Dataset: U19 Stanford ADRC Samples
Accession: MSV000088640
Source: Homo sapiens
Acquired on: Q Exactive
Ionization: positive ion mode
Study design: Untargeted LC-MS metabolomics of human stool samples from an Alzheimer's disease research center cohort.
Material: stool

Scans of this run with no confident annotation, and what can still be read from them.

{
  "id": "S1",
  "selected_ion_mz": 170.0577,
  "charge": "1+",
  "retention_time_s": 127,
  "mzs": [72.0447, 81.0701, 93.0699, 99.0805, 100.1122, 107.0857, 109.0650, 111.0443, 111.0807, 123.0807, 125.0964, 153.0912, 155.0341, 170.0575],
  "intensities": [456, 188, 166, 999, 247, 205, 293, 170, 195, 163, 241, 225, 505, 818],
  "annotation": ["C3H6NO+ (loss of C3H7KO)", "C6H9+ (loss of H4KNO2)", "", "C6H11O+ (loss of H2KNO)", "", "", "", "", "", "", "", "", "", "precursor"]
}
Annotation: Likely formula C6H13NO2 ([M+K]+, ion C6H13KNO2+). This ion alone may not settle the call. Confidence 0.75.

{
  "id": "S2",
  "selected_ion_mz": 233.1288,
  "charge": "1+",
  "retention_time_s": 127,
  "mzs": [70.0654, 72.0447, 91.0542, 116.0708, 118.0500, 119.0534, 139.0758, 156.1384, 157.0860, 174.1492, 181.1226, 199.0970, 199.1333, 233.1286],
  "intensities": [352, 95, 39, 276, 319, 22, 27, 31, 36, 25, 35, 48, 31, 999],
  "annotation": ["C4H8N+ (loss of C9H9NO2)", "C3H6NO+ (loss of C10H11NO)", "C7H7+ (loss of C6H10N2O2)", "C5H10NO2+ (loss of C8H7N)", "", "", "C8H11O2+ (loss of C5H6N2)", "", "", "", "", "", "", "precursor"]
}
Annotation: Best ion formula, uncertain: C13H17N2O2+. Confidence 0.82.

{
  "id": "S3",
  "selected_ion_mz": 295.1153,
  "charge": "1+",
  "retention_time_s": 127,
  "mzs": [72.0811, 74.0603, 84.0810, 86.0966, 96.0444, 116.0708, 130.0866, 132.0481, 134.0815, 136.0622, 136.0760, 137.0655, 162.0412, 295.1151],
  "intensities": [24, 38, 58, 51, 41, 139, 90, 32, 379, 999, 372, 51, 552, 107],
  "annotation": ["", "", "C5H10N+", "C5H12N+", "C5H6NO+ (loss of C6H9N5O3)", "C5H10NO2+ (loss of C6H5N5O2)", "C6H12NO2+ (loss of C5H3N5O2)", "", "C5H12NO3+ (loss of C6H3N5O)", "C5H6N5+ (loss of C6H9NO4)", "C8H10NO+ (loss of C3H5N5O3)", "", "C6H4N5O+ (loss of C5H11NO3)", "precursor"]
}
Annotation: Likely formula C11H14N6O4 ([M+H]+, ion C11H15N6O4+). Confidence 0.79.
